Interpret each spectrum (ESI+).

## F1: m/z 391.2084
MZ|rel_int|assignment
70.066|323|C4H8N+
72.081|292|C4H10N+
84.081|159|C5H10N+
86.097|406|C5H12N+
116.071|376|C5H10NO2+
149.024|843|C8H5O3+
164.107|239|C10H14NO+
229.155|219|C11H21N2O3+
230.139|793|C11H20NO4+
307.165|1000|C16H23N2O4+
308.168|194|
355.187|814|C17H27N2O6+
356.190|200|
373.198|223|C17H29N2O7+
-> Likely formula C17H30N2O8 ([M+H]+, ion C17H31N2O8+). This scan alone may not settle the call. Estimated probability 0.80. RT 1.6 min.
Possible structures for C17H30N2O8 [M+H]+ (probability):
  0.11 CC(C)CC(NCC(=O)C(O)C(O)C(O)CO)C(=O)N1CCCC1C(=O)O (in silico)
  0.89 other

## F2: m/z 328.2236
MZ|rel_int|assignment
70.066|345|C4H8N+
71.069|34|
72.081|267|C4H10N+
84.081|97|C5H10N+
86.097|891|C5H12N+
87.100|46|
110.071|51|C5H8N3+
116.071|1000|C5H10NO2+
117.074|57|
129.102|40|
136.076|35|
185.165|536|C10H21N2O+
186.169|69|
213.160|218|C11H21N2O2+
-> [M+H]+ of C16H29N3O4; a weak lead is Leu-Val-Pro, CC(C)CC(N)C(=O)NC(C(=O)N1CCCC1C(=O)O)C(C)C or something close to it. Class: Carboxylic acids and derivatives. Estimated probability 0.52. RT 1.7 min.
Possible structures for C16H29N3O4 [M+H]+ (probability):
  0.10 Ile-Val-Pro, CCC(C)C(N)C(=O)NC(C(=O)N1CCCC1C(=O)O)C(C)C
  0.08 Val-Ile-Pro, CCC(C)C(NC(=O)C(N)C(C)C)C(=O)N1CCCC1C(=O)O
  0.06 Leu-Val-Pro, CC(C)CC(N)C(=O)NC(C(=O)N1CCCC1C(=O)O)C(C)C
  0.04 Val-Leu-Pro, CC(C)CC(NC(=O)C(N)C(C)C)C(=O)N1CCCC1C(=O)O
  0.72 other

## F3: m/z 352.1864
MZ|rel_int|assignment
70.066|269|C4H8N+
72.081|194|C4H10N+
84.081|203|C5H10N+
86.097|183|C5H12N+
120.081|1000|
136.076|328|C8H10NO+
141.066|502|C6H9N2O2+
159.077|397|C6H11N2O3+
166.087|818|C9H12NO2+
187.072|333|C7H11N2O4+
195.074|542|
207.113|168|C11H15N2O2+
308.158|782|
352.185|597|precursor
-> Likely formula C17H25N3O5 ([M+H]+, ion C17H26N3O5+). This scan alone may not settle the call. Estimated probability 0.72. RT 1.5 min.

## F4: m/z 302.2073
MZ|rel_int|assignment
70.066|22|
72.081|56|C4H10N+
86.097|775|C5H12N+
87.100|43|
118.086|46|C5H12NO2+
157.134|1000|C8H17N2O+
158.137|89|
185.129|270|C9H17N2O2+
186.132|29|
231.170|21|
-> [M+H]+ of C14H27N3O4; a weak lead is Ala-Ile-Val, CCC(C)C(NC(=O)C(C)N)C(=O)NC(C(=O)O)C(C)C or something close to it. Estimated probability 0.58. RT 1.7 min.
Possible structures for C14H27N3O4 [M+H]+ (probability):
  0.58 Ala-Ile-Val, CCC(C)C(NC(=O)C(C)N)C(=O)NC(C(=O)O)C(C)C
  0.06 Ala-Leu-Val, CC(C)CC(NC(=O)C(C)N)C(=O)NC(C(=O)O)C(C)C
  0.36 other

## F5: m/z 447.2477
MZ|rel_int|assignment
60.045|129|C2H6NO+
70.066|451|C4H8N+
72.081|746|C4H10N+
74.060|179|C3H8NO+
84.045|130|C4H6NO+
84.081|201|C5H10N+
86.097|1000|C5H12N+
105.066|133|C3H9N2O2+
110.071|140|C5H8N3+
116.071|169|C5H10NO2+
173.129|266|C8H17N2O2+
201.124|339|C9H17N2O3+
216.098|194|C8H14N3O4+
229.119|228|C10H17N2O4+
-> Likely formula C19H34N4O8 ([M+H]+, ion C19H35N4O8+). Estimated probability 0.81. RT 1.7 min.

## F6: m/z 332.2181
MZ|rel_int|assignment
70.065|39|
72.081|160|C4H10N+
74.060|88|C3H8NO+
84.045|30|
86.097|108|C5H12N+
101.071|156|C4H9N2O+
128.107|67|C7H14NO+
129.102|76|C6H13N2O+
132.102|31|
173.129|1000|C8H17N2O2+
174.132|86|
187.144|166|C9H19N2O2+
201.123|273|C9H17N2O3+
215.139|44|C10H19N2O3+
-> Likely formula C15H29N3O5 ([M+H]+, ion C15H30N3O5+). Class: Carboxylic acids and derivatives. Estimated probability 0.99. RT 1.8 min.
Possible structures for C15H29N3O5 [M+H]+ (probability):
  0.19 Thr-Val-Ile, CCC(C)C(NC(=O)C(NC(=O)C(N)C(C)O)C(C)C)C(=O)O
  0.17 Thr-Val-Leu, CC(C)CC(NC(=O)C(NC(=O)C(N)C(C)O)C(C)C)C(=O)O
  0.64 other

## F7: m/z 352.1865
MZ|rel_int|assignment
70.066|94|C4H8N+
72.081|48|C4H10N+
75.056|142|C2H7N2O+
84.081|69|C5H10N+
86.097|565|C5H12N+
87.100|35|
136.076|246|C8H10NO+
143.118|1000|C7H15N2O+
144.122|74|
165.055|169|C9H9O3+
171.113|183|C8H15N2O2+
173.129|70|C8H17N2O2+
174.132|48|
182.081|309|C9H12NO3+
-> [M+H]+ of C17H25N3O5; a weak lead is Gly-Ile-Tyr, CCC(C)C(NC(=O)CN)C(=O)NC(Cc1ccc(O)cc1)C(=O)O or something close to it. Estimated probability 0.51. RT 1.8 min.
Possible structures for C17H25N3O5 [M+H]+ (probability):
  0.07 Gly-Leu-Tyr, CC(C)CC(NC(=O)CN)C(=O)NC(Cc1ccc(O)cc1)C(=O)O
  0.06 Gly-Ile-Tyr, CCC(C)C(NC(=O)CN)C(=O)NC(Cc1ccc(O)cc1)C(=O)O
  0.06 Ile-Gly-Tyr, CCC(C)C(N)C(=O)NCC(=O)NC(Cc1ccc(O)cc1)C(=O)O
  0.05 Leu-Gly-Tyr, CC(C)CC(N)C(=O)NCC(=O)NC(Cc1ccc(O)cc1)C(=O)O
  0.76 other

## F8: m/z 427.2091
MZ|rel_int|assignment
70.066|1000|C4H8N+
72.081|524|C4H10N+
84.045|385|C4H6NO+
84.081|485|C5H10N+
86.097|809|C5H12N+
110.071|266|
116.071|367|C5H10NO2+
120.081|530|
164.107|525|C10H14NO+
187.108|420|C8H15N2O3+
200.128|479|C10H18NO3+
343.166|237|C19H23N2O4+
373.178|981|C20H25N2O5+
374.181|264|
-> Best ion formula, uncertain: C20H31N2O8+. This scan alone may not settle the call. Estimated probability 0.61. RT 1.5 min.

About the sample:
Source: Mus musculus
Acquired on: Q Exactive
Preparation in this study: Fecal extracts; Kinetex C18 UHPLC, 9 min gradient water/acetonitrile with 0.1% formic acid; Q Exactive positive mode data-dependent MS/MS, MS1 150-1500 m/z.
Strain: C57BL/6N
Material: feces
Method: C18 UHPLC, Q Exactive, positive mode
Title: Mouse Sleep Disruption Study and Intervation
